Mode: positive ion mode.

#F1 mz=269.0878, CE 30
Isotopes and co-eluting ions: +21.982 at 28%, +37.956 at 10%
137.0460/100(C5H5N4O+ (piece *n1cnc2c(=O)nc[nH]c21))  104.9927/7
Annotation: Likely Inosine, O=c1nc[nH]c2c1ncn2C1OC(CO)C(O)C1O (C10H12N4O5, [M+H]+). Estimated probability 0.74. It comes off at 7.1 min.
Possible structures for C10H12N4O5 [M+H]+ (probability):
Inosine, O=c1nc[nH]c2c1ncn2C1OC(CO)C(O)C1O, p=74%
Allopurinol riboside, OCC1OC(n2ncc3c(O)ncnc32)C(O)C1O, p=8%
other, p=18%

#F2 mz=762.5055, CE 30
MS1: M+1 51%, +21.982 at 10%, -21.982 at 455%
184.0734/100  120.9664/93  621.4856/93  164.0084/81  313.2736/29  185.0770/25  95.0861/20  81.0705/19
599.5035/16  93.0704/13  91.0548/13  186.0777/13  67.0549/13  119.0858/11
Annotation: The ion is C43H73NO8P+. A better scan would help confirm this. It comes off at 6.7 min.

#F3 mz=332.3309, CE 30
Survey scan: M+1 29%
332.3313/100(precursor)  240.2686/27(C16H34N+ loss of C7H8)  91.0548/22(C7H7+)  159.0278/6  58.0659/6(C3H8N+)  291.0695/1
Annotation: [M]+ of C23H42N; a weak lead is Benzyl-dimethyl-tetradecylammonium, CCCCCCCCCCCCCC[N+](C)(C)Cc1ccccc1 or something close to it. Estimated probability 0.68. It comes off at 6.8 min.
Possible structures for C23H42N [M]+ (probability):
Benzyl-dimethyl-tetradecylammonium, CCCCCCCCCCCCCC[N+](C)(C)Cc1ccccc1, p=68%
benzyl-dimethyl-(2-pentylnonyl)azanium, CCCCCCCC(CCCCC)C[N+](C)(C)Cc1ccccc1, p=4%
other, p=28%

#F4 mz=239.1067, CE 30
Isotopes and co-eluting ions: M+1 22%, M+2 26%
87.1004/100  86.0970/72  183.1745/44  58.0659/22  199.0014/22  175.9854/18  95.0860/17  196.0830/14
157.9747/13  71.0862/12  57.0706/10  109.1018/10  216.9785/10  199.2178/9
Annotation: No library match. No confident formula. Low-mass fragments fit 109.1018 C8H13+, 95.0860 C7H11+, 86.0970 C5H12N+, 71.0862 C5H11+. Possible markers: 86.0970 (leucine or isoleucine immonium). It comes off at 7.0 min.

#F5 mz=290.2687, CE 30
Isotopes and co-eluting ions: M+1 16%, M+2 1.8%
290.2691/100(precursor)  150.1126/11(C6H16NO3+ loss of C10H20)  132.1021/7(C6H14NO2+ loss of C10H22O)  242.2479/4(C15H32NO+ loss of CH4O2)  246.2429/4(C14H32NO2+ loss of C2H4O)  228.2323/2(C14H30NO+ loss of C2H6O2)  88.0763/2(C4H10NO+)  122.0814/1(C4H12NO3+ loss of C12H24)
114.0917/1(C6H12NO+ loss of C10H24O2)  106.0867/1(C4H12NO2+ loss of C12H24O)  74.0607/1(C3H8NO+)  57.0706/1(C4H9+)  71.0862/1(C5H11+)  85.1018/1(C6H13+)
Annotation: [M]+ of C16H36NO3; a weak lead is decyl-tris(2-hydroxyethyl)azanium, CCCCCCCCCC[N+](CCO)(CCO)CCO or something close to it. Likely class: Organonitrogen compounds. Estimated probability 0.69. It comes off at 6.8 min.
Possible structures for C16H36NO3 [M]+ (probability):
decyl-tris(2-hydroxyethyl)azanium, CCCCCCCCCC[N+](CCO)(CCO)CCO, p=69%
other, p=31%

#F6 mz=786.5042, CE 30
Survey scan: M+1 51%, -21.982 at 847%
184.0735/100  645.4855/24  120.9664/22  164.0084/20(C2H8NNaO4P+)  623.5034/6  86.0970/6(C5H12N+)  185.0769/3  487.2218/3
415.2219/2  95.0861/2  125.0000/2
Annotation: Ion formula probably C43H74NNaO8P+. Estimated probability 0.77. It comes off at 6.6 min.

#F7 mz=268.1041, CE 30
136.0620/100(C5H6N5+ protonated adenine)  121.0844/5  120.0810/4(C8H10N+ loss of C2H4N4O4)  137.0460/4  152.0567/3  211.2060/3  138.0493/2  71.0860/2
81.0704/2  109.1016/2
Annotation: Likely Adenosine, Nc1ncnc2c1ncn2C1OC(CO)C(O)C1O (C10H13N5O4, [M+H]+). Likely class: Purine nucleosides. Estimated probability 0.82. It comes off at 6.9 min.
Possible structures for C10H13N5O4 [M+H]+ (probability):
Adenosine, Nc1ncnc2c1ncn2C1OC(CO)C(O)C1O, p=82%
other, p=18%

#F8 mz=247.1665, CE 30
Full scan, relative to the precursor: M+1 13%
124.0872/100(C6H10N3+ loss of C6H9N3)  148.0869/3  165.1135/3  189.1134/2
Annotation: Ion formula probably C12H19N6+. Estimated probability 0.74. It comes off at 7.3 min.

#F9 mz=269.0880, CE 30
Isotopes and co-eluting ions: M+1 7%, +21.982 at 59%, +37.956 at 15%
137.0460/100(C5H5N4O+ (piece *n1cnc2c(=O)nc[nH]c21))  104.9928/12
Annotation: Likely Inosine, O=c1nc[nH]c2c1ncn2C1OC(CO)C(O)C1O (C10H12N4O5, [M+H]+). Estimated probability 0.74. It comes off at 7.2 min.
Possible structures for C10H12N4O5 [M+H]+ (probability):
Inosine, O=c1nc[nH]c2c1ncn2C1OC(CO)C(O)C1O, p=74%
Allopurinol riboside, OCC1OC(n2ncc3c(O)ncnc32)C(O)C1O, p=8%
other, p=18%

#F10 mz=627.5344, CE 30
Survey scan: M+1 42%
95.0861/100(C7H11+)  57.0706/97(C4H9+)  341.3050/84(C21H41O3+)  71.0862/84(C5H11+)  81.0705/77(C6H9+)  91.0548/62(C7H7+)  85.1018/61(C6H13+)  119.0858/59(C9H11+)
67.0549/57(C5H7+)  109.1016/48(C8H13+)  105.0703/44(C8H9+)  133.1013/42(C10H13+)  93.0704/42(C7H9+)  83.0862/41(C6H11+)
Annotation: Ion formula probably C41H71O4+. Estimated probability 0.51. It comes off at 7.0 min.

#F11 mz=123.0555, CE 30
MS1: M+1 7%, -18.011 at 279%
123.0556/100(precursor)  80.0502/24(C5H6N+ loss of HNCO)  96.0450/8(C5H6NO+ loss of HCN)  106.0293/2(C6H4NO+ loss of NH3)  78.0345/1(C5H4N+ loss of CH3NO)  95.0609/1  68.9490/1  60.9713/1
Annotation: Likely Nicotinamide, NC(=O)c1cccnc1 or a close isomer (C6H6N2O, [M+H]+). Estimated probability 0.72. It comes off at 6.3 min.
Possible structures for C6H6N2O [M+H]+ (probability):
Nicotinamide, NC(=O)c1cccnc1, p=45%
other, p=55%

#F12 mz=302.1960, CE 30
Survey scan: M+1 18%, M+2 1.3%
102.0919/100(C5H12NO+)  302.1963/46(precursor)  123.1171/33(C9H15+ loss of C6H13NO5)  62.0608/6(C2H8NO+)  128.1072/4(C7H14NO+ loss of C8H14O4)  202.1074/4  81.0705/3  240.2686/3
Annotation: [M+H]+ of C15H27NO5; best candidate, uncertain: CC1(C)CC(OC(=O)CCC(=O)O)CC(C)(C)N1CCO. Estimated probability 0.65. It comes off at 6.9 min.
Possible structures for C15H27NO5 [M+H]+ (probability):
CC1(C)CC(OC(=O)CCC(=O)O)CC(C)(C)N1CCO, p=65%
CC1(C)CC(O)CC(C)(C)N1CCOC(=O)CCC(=O)O, p=5%
CCON1C(C)(C)CC(OC(=O)CCC(=O)O)CC1(C)C, p=4%
CC(O)N1C(C)(C)CC(OC(=O)CCC(=O)O)CC1(C)C, p=3%
other, p=23%

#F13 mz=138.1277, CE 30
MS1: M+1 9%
138.1278/100(precursor)  121.1014/53(C9H13+ loss of NH3)  111.0387/11  120.0389/10  93.0704/10(C7H9+ loss of C2H7N)  95.0438/6  96.0813/6(C6H10N+ loss of C3H6)  105.0703/5
110.0352/4  82.0657/4(C5H8N+ loss of C4H8)  81.0706/3(C6H9+ loss of C3H7N)  94.0656/3(C6H8N+ loss of C3H8)  120.0326/3  58.0658/3(C3H8N+ loss of C6H8)
Annotation: Ion formula probably C9H16N+. Estimated probability 0.78. It comes off at 7.0 min.

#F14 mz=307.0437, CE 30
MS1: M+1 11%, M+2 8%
175.0018/100(C5H4KN4O+ loss of C5H8O4)  251.0469/34  307.0439/24(precursor)  139.9147/19  222.0167/4(C8H9KNO4+ loss of C2H3N3O)  290.2114/4  57.0706/3  174.1486/2
289.1956/2
Annotation: [M+K]+ of C10H12N4O5; best candidate, uncertain: Inosine, O=c1nc[nH]c2c1ncn2C1OC(CO)C(O)C1O. This ion alone may not settle the call. Estimated probability 0.69. It comes off at 7.0 min.

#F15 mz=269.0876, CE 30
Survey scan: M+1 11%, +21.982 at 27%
137.0459/100(C5H5N4O+ (piece *n1cnc2c(=O)nc[nH]c21))  104.9927/4
Annotation: Likely Inosine, O=c1nc[nH]c2c1ncn2C1OC(CO)C(O)C1O (C10H12N4O5, [M+H]+). Estimated probability 0.74. It comes off at 7.2 min.
Possible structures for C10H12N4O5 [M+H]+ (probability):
Inosine, O=c1nc[nH]c2c1ncn2C1OC(CO)C(O)C1O, p=74%
Allopurinol riboside, OCC1OC(n2ncc3c(O)ncnc32)C(O)C1O, p=8%
other, p=18%

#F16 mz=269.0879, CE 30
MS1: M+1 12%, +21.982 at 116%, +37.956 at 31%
137.0459/100(C5H5N4O+ (piece *n1cnc2c(=O)nc[nH]c21))  104.9927/11
Annotation: Likely Inosine, O=c1nc[nH]c2c1ncn2C1OC(CO)C(O)C1O (C10H12N4O5, [M+H]+). Estimated probability 0.74. It comes off at 6.9 min.
Possible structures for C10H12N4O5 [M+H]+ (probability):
Inosine, O=c1nc[nH]c2c1ncn2C1OC(CO)C(O)C1O, p=74%
Allopurinol riboside, OCC1OC(n2ncc3c(O)ncnc32)C(O)C1O, p=8%
other, p=18%

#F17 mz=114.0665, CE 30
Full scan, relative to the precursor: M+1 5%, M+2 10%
114.0666/100(precursor)  86.0719/14(C3H8N3+ loss of CO)  97.0847/2  72.0450/1(C3H6NO+ loss of CH2N2)  104.0821/1  85.8879/1  97.0918/1  72.9049/1
Annotation: [M+H]+ of C4H7N3O; best candidate, uncertain: Creatinine, CN1CC(=O)NC1=N. A better scan would help confirm this. Estimated probability 0.50. It comes off at 6.7 min.
Possible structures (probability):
Creatinine, CN1CC(=O)NC1=N as [M+H]+, p=50%
Creatine, CN(CC(=O)O)C(=N)N as [M+H-H2O]+, p=6%
other, p=44%

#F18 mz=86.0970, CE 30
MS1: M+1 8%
71.0737/100  86.0971/74(precursor)  56.0502/15(C3H6N+ loss of C2H6)  70.0658/3
Annotation: Ion formula probably C5H12N+. Estimated probability 0.84. It comes off at 6.9 min.
Possible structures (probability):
n,n,n-trimethylethenaminium, C=C[N+](C)(C)C as [M]+, p=17%
diethyl(methanidylidene)azanium, [CH-]=[N+](CC)CC as [M+H]+, p=7%
N-ethenyl-N-methylethanamine, C=CN(C)CC as [M+H]+, p=3%
other, p=73%

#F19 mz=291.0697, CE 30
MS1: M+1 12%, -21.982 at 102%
159.0279/100(C5H4N4NaO+ loss of C5H8O4)  291.0698/3(precursor)
Annotation: [M+Na]+ of C10H12N4O5; best candidate, uncertain: Inosine, O=c1nc[nH]c2c1ncn2C1OC(CO)C(O)C1O. This ion alone may not settle the call. Estimated probability 0.69. It comes off at 7.0 min.

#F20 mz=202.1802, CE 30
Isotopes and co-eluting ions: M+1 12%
202.1803/100(precursor)  102.0918/30(C5H12NO+ loss of C6H12O)  62.0608/10(C2H8NO+ loss of C9H16O)  146.1176/2(C7H16NO2+ loss of C4H8)  123.1171/2(C9H15+ loss of C2H9NO2)  85.0653/1
Annotation: Likely 4-Hydroxy-1-(2-hydroxyethyl)-2,2,6,6-tetramethylpiperidine, CC1(C)CC(O)CC(C)(C)N1CCO (C11H23NO2, [M+H]+). Estimated probability 0.78. It comes off at 6.5 min.
Possible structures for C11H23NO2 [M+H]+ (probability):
4-Hydroxy-1-(2-hydroxyethyl)-2,2,6,6-tetramethylpiperidine, CC1(C)CC(O)CC(C)(C)N1CCO, p=78%
1-(2-hydroxyethyl)-2,2,5,6-tetramethylpiperidin-4-ol, CC1C(O)CC(C)(C)N(CCO)C1C, p=4%
1-(2-hydroxyethyl)-2,2,5,5-tetramethylpiperidin-4-ol, CC1(C)CN(CCO)C(C)(C)CC1O, p=4%
other, p=14%

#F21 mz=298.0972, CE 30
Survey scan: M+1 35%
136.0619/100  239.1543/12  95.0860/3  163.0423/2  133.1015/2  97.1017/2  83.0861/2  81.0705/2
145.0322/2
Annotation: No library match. No confident formula. Low-mass fragments fit 136.0619 C5H6N5+. Possible markers: 136.0619 (protonated adenine). It comes off at 6.5 min.

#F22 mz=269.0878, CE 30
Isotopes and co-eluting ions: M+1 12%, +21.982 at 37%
137.0460/100(C5H5N4O+ (piece *n1cnc2c(=O)nc[nH]c21))  104.9928/6
Annotation: Likely Inosine, O=c1nc[nH]c2c1ncn2C1OC(CO)C(O)C1O (C10H12N4O5, [M+H]+). Likely class: Purine nucleosides. Estimated probability 0.74. It comes off at 7.0 min.
Possible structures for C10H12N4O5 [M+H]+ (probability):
Inosine, O=c1nc[nH]c2c1ncn2C1OC(CO)C(O)C1O, p=74%
Allopurinol riboside, OCC1OC(n2ncc3c(O)ncnc32)C(O)C1O, p=8%
other, p=18%

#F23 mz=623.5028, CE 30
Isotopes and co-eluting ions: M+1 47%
95.0861/100(C7H11+)  57.0707/99(C4H9+)  71.0862/88(C5H11+)  81.0705/85(C6H9+)  91.0548/81(C7H7+)  67.0550/72(C5H7+)  93.0704/59(C7H9+)  85.1018/59(C6H13+)
79.0549/54(C6H7+)  131.0857/50(C10H11+)  109.1016/50(C8H13+)  105.0703/44(C8H9+)  119.0859/41(C9H11+)  83.0862/40(C6H11+)
Annotation: Ion formula probably C41H67O4+. It comes off at 6.6 min.

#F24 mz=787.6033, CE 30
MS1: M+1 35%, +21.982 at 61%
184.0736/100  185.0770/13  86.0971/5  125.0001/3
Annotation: The ion is C44H85NO8P+. The selected precursor is its M+1 isotope peak. Estimated probability 0.98. It comes off at 7.1 min.

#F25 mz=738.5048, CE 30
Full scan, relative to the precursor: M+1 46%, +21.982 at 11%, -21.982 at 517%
120.9665/100  164.0085/91(C2H8NNaO4P+)  597.4858/49(C37H66NaO4+ loss of C2H8NO4P)  575.5038/48  95.0861/14(C7H11+)  81.0705/13(C6H9+)  109.1017/8(C8H13+)  439.2225/8(C21H37NaO6P+)
67.0550/6(C5H7+)  57.0707/6(C4H9+)  123.1172/6(C9H15+)  145.9979/6(C2H6NNaO3P+)  83.0862/5(C6H11+)  239.2371/5(C16H31O+)
Annotation: The ion is C39H74NNaO8P+. Estimated probability 0.97. It comes off at 6.8 min.

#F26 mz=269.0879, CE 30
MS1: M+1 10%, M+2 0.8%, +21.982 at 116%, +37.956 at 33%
137.0460/100(C5H5N4O+ (piece *n1cnc2c(=O)nc[nH]c21))  104.9928/6
Annotation: Likely Inosine, O=c1nc[nH]c2c1ncn2C1OC(CO)C(O)C1O (C10H12N4O5, [M+H]+). Likely class: Purine nucleosides. Estimated probability 0.74. It comes off at 7.0 min.
Possible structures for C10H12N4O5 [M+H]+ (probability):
Inosine, O=c1nc[nH]c2c1ncn2C1OC(CO)C(O)C1O, p=74%
Allopurinol riboside, OCC1OC(n2ncc3c(O)ncnc32)C(O)C1O, p=8%
other, p=18%

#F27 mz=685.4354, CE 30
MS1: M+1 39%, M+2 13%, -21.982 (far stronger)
685.4361/100(precursor)  670.4130/1(C41H60NaO4P+•)  300.0873/1
Annotation: Likely Tris(2,4-di-tert-butylphenyl)phosphate, CC(C)(C)c1ccc(OP(=O)(Oc2ccc(C(C)(C)C)cc2C(C)(C)C)Oc2ccc(C(C)(C)C)cc2C(C)(C)C)c(C(C)(C)C)c1 (C42H63O4P, [M+Na]+). This ion alone may not settle the call. Estimated probability 0.80. It comes off at 6.4 min.

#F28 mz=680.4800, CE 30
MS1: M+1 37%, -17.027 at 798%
495.2663/100(C30H40O4P+ loss of C12H27N)  551.3287/42(C34H48O4P+ loss of C8H19N)  439.2032/19(C26H32O4P+)  607.3922/10(C38H56O4P+ loss of C4H11N)  184.0735/2
Annotation: [M+NH4]+ of C42H63O4P; a weak lead is Tris(2,4-di-tert-butylphenyl)phosphate, CC(C)(C)c1ccc(OP(=O)(Oc2ccc(C(C)(C)C)cc2C(C)(C)C)Oc2ccc(C(C)(C)C)cc2C(C)(C)C)c(C(C)(C)C)c1 or something close to it. Estimated probability 0.63. It comes off at 6.5 min.
Possible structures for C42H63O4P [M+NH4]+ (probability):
Tris(2,4-di-tert-butylphenyl)phosphate, CC(C)(C)c1ccc(OP(=O)(Oc2ccc(C(C)(C)C)cc2C(C)(C)C)Oc2ccc(C(C)(C)C)cc2C(C)(C)C)c(C(C)(C)C)c1, p=31%
other, p=69%

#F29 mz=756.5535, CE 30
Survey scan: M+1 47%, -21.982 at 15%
184.0735/100(C5H15NO4P+)  86.0970/6(C5H12N+)  125.0000/2
Annotation: Ion C42H79NO8P+, likely [M+H]+ of C42H78NO8P; structure open. Estimated probability 0.93. It comes off at 7.2 min.

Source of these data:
Organism: Mus musculus
Instrument: Thermo Q Exactive HF-X Orbitrap
Extract: acetonitrile/methanol/water 4/4/2
Genotype: hepatic Pptc7 knockout
Method: HILIC positive mode
Treatment: fasting 18 h
Material: Liver
Sample: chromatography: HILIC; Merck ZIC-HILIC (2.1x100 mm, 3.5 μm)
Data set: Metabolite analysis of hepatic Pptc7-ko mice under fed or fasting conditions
